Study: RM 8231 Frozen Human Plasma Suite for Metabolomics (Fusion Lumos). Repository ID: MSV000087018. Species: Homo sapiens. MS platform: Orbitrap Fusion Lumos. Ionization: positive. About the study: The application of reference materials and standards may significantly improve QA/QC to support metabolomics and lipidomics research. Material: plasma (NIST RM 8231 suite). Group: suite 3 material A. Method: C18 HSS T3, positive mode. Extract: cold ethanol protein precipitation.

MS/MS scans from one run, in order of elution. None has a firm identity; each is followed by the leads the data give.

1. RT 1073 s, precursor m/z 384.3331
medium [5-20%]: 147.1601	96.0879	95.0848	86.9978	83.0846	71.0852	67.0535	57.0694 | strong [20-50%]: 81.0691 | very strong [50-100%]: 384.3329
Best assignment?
Best ion formula, uncertain: C27H43O+. The selected precursor is its M+1 isotope peak. Confidence 0.73.

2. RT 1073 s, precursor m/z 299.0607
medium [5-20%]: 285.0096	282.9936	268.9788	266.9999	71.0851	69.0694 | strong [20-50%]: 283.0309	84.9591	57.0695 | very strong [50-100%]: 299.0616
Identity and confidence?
Small ions: 71.0851 C5H11+, 69.0694 C5H9+, 57.0695 C4H9+. No formula scored well. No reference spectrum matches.

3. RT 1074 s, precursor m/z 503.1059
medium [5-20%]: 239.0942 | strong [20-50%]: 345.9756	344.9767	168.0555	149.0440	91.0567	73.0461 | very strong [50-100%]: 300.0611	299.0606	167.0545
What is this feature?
Likely siloxane background ion. Confidence 0.95.

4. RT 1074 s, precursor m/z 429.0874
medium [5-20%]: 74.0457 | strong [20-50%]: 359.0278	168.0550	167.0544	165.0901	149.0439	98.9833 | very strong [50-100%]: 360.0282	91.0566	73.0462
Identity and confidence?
Likely siloxane background ion. This scan alone may not settle the call. Confidence 0.93.

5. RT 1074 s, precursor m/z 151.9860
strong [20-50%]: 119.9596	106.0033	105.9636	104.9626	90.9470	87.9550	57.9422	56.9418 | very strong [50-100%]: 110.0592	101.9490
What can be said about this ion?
Precursor loses CH4O to 119.9596. No formula scored well. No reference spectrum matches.

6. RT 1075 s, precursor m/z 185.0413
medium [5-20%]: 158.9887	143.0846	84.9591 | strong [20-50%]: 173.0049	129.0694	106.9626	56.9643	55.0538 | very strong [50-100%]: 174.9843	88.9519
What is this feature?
Best ion formula, uncertain: C6H10NaO5+. The call may need more than this one scan. Much of the strong signal is not assigned to this ion.

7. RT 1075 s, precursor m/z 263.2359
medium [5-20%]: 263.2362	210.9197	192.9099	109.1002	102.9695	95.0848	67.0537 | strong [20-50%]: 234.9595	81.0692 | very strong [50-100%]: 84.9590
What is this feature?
The ion is C18H31O+. Much of the strong signal is not assigned to this ion.

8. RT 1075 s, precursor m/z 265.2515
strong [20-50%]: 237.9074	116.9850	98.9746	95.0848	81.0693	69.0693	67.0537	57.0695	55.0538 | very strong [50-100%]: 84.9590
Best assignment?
The ion is C18H33O+. Much of the strong signal is not assigned to this ion.

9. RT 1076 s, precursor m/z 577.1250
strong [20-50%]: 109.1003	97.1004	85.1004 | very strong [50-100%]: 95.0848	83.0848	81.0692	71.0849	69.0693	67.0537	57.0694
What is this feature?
Small ions: 109.1003 C8H13+, 97.1004 C7H13+, 95.0848 C7H11+, 85.1004 C6H13+, 83.0848 C6H11+, 81.0692 C6H9+, 71.0849 C5H11+, 69.0693 C5H9+, 67.0537 C5H7+, 57.0694 C4H9+. No formula scored well. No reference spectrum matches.

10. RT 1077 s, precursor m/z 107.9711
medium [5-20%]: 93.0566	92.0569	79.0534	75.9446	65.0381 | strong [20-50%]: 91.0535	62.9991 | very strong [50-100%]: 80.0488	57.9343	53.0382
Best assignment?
Probably not a sample metabolite as such: nickel adduct ion, NiCH6O2+. This scan alone may not settle the call. Confidence 0.80.

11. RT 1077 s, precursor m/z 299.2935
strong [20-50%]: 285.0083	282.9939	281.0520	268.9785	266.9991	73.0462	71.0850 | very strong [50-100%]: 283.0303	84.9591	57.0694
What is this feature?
Ion C19H39O2+, likely [M+H]+ of C19H38O2; structure open.

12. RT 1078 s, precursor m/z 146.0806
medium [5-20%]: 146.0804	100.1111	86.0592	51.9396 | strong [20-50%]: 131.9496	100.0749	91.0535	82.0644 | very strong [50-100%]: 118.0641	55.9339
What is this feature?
The ion is C6H12NO3+. This ion alone may not settle the call. Much of the strong signal is not assigned to this ion.

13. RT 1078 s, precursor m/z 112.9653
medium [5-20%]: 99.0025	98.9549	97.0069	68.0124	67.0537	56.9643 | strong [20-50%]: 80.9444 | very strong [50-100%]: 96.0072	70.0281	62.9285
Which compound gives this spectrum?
No formula scored well. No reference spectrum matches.

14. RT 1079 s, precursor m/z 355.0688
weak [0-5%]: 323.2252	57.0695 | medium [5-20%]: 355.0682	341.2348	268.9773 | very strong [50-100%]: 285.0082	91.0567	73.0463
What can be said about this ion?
Likely metal adduct ion. Confidence 0.97.

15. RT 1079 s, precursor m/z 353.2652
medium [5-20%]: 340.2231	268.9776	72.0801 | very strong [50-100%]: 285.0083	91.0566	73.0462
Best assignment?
Likely siloxane background ion. Confidence 0.95.

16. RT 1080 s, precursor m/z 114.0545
medium [5-20%]: 79.0536	72.0439 [C3H6NO+ (C2H2O lost)] | strong [20-50%]: 86.0706	86.0594 [C4H8NO+ (CO lost)]	70.0646 [C4H8N+ (CO2 lost)]	69.0693	63.9418	55.0174 [C3H3O+ (C2H5NO lost)] | very strong [50-100%]: 114.0542 [C5H8NO2+ precursor]	68.0489 [C4H6N+ (CH2O2 lost)]
Identity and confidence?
Ion C5H8NO2+, likely [M+H]+ of C5H7NO2; structure open. Confidence 0.85.

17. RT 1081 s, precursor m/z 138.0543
medium [5-20%]: 80.0488 [C5H6N+ (C2H2O2 lost)]	65.0380 [C5H5+ (C2H3NO2 lost)] | strong [20-50%]: 120.0435 [C7H6NO+ (H2O lost)]	96.0437 [C5H6NO+ (C2H2O lost)]	94.0643 [C6H8N+ (CO2 lost)]	73.9370	72.9366 | very strong [50-100%]: 138.0540 [C7H8NO2+ precursor]	110.0592 [C6H8NO+ (CO lost)]	94.0280 [C5H4NO+ (C2H4O lost)]
Identity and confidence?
[M+H-H2O]+ of C7H9NO3; a weak lead is 1-(2-hydroxyethyl)pyrrole-2-carboxylic acid, O=C(O)c1cccn1CCO or something close to it. Confidence 0.51.
Ranked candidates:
1-(2-hydroxyethyl)pyrrole-2-carboxylic acid, O=C(O)c1cccn1CCO as [M+H-H2O]+, p=23%
4,5-dihydro-1H-pyrano[3,4-b]pyrrol-7-one, O=C1OCCc2cc[nH]c21 as [M+H]+, p=3%
not listed, p=74%

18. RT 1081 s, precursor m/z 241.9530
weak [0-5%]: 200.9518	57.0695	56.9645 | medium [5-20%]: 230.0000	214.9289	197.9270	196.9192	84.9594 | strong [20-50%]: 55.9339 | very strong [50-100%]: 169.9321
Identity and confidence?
Likely inorganic or metal-containing ion. Confidence 0.80.

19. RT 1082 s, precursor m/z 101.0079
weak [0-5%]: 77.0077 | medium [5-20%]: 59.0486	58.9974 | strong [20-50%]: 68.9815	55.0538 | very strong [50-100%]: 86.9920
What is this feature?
Probably not a sample metabolite as such: magnesium adduct ion, MgC2H5O3+. Confidence 0.97.

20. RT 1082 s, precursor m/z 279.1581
medium [5-20%]: 232.9271	158.9265	93.0691 [C7H9+]	71.0849 [C5H11+]	57.0694 [C4H9+] | strong [20-50%]: 95.0847 [C7H11+]	84.9589	81.0691 [C6H9+]	67.0537 [C5H7+] | very strong [50-100%]: 149.0223 [C8H5O3+]
Annotation?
Ion C16H23O4+, likely [M+H]+ of C16H22O4; structure open. Class: Benzene and substituted derivatives. Confidence 0.86.
Ranked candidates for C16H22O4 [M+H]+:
Dibutyl phthalate, CCCCOC(=O)c1ccccc1C(=O)OCCCC, p=15%
Diisobutyl phthalate, CC(C)COC(=O)c1ccccc1C(=O)OCC(C)C, p=4%
not listed, p=81%

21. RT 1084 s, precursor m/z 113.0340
medium [5-20%]: 99.0024	97.0067	95.0231 [C4H3N2O+ (H2O lost)]	67.0536	56.9643 | strong [20-50%]: 80.9443	62.9285 | very strong [50-100%]: 113.0336 [C4H5N2O2+ precursor]	96.0072 [C4H2NO2+ (NH3 lost)]	70.0281 [C3H4NO+ (HNCO lost)]
Identity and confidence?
Likely Uracil, O=c1cc[nH]c(=O)[nH]1 or a close isomer (C4H4N2O2, [M+H]+). Class: Diazines. Confidence 0.79.
Ranked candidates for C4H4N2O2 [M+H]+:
Uracil, O=c1cc[nH]c(=O)[nH]1, p=40%
not listed, p=60%

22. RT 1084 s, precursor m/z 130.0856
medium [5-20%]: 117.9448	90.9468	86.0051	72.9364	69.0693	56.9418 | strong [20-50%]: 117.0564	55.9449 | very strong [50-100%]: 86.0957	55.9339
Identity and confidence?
Ion C6H12NO2+, likely [M+H]+ of C6H11NO2; structure open. Much of the strong signal is not assigned to this ion.

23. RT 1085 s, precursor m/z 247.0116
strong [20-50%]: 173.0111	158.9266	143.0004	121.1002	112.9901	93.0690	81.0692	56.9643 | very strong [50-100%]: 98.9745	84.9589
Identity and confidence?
Probably not a sample metabolite as such: calcium adduct ion, CaC7H11O7+. Confidence 0.58.

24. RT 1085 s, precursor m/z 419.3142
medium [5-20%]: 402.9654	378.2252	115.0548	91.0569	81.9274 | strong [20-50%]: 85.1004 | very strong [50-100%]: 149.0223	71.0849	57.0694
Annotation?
Formula candidates: C26H43O4+ (score 0.82, explains 72%). If right, neutral C26H42O4, [M+H]+. Assuming C26H43O4+: fragment formulas: 149.0223 C8H5O3+, 85.1004 C6H13+, 71.0849 C5H11+, 57.0694 C4H9+. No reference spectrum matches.

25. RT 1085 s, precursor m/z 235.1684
medium [5-20%]: 109.1004 [C8H13+]	95.0846 [C7H11+]	81.0692 [C6H9+]	67.0537 [C5H7+]	56.9643	55.0538 [C4H7+] | strong [20-50%]: 179.1057 [C11H15O2+ (C4H8 lost)]	84.9590 | very strong [50-100%]: 235.1680 [C15H23O2+ precursor]	57.0694 [C4H9+]
Annotation?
[M+H]+ of C15H22O2; a weak lead is 3,5-Ditert-butyl-4-hydroxybenzaldehyde, CC(C)(C)c1cc(C=O)cc(C(C)(C)C)c1O or something close to it. Confidence 0.52.
Ranked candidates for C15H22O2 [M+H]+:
3,5-Ditert-butyl-4-hydroxybenzaldehyde, CC(C)(C)c1cc(C=O)cc(C(C)(C)C)c1O, p=26%
3,5-Di-tert-butylsalicylaldehyde, CC(C)(C)c1cc(C=O)c(O)c(C(C)(C)C)c1, p=12%
not listed, p=62%

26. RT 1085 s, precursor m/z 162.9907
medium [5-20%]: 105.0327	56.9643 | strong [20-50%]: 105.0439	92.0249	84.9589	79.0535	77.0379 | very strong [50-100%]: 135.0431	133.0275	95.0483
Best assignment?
Probably not a sample metabolite as such: calcium adduct ion, CaC3H7O5+. Confidence 0.51.

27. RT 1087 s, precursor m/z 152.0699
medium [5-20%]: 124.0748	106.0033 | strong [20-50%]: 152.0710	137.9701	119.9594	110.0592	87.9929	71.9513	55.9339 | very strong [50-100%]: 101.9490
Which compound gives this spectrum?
Precursor loses CO to 124.0748, C2H2O to 110.0592. Small ions: 124.0748 C7H10NO+, 110.0592 C6H8NO+. No formula scored well. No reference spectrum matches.

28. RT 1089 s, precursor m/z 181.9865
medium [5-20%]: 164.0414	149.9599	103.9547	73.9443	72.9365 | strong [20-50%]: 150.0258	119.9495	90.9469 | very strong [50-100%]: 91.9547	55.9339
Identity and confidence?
Likely inorganic or metal-containing ion. Confidence 0.80.

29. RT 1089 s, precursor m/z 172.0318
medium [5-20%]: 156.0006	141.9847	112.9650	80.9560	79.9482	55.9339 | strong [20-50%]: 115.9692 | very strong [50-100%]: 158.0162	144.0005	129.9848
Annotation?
Probably not a sample metabolite as such: calcium adduct ion, CaC7H13Cl+. Confidence 0.52.

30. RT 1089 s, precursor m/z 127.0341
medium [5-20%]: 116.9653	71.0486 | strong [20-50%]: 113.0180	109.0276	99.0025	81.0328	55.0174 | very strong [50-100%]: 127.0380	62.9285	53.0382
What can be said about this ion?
Precursor loses C2H4 to 99.0025. Small ions: 71.0486 C4H7O+. No formula scored well. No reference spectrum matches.
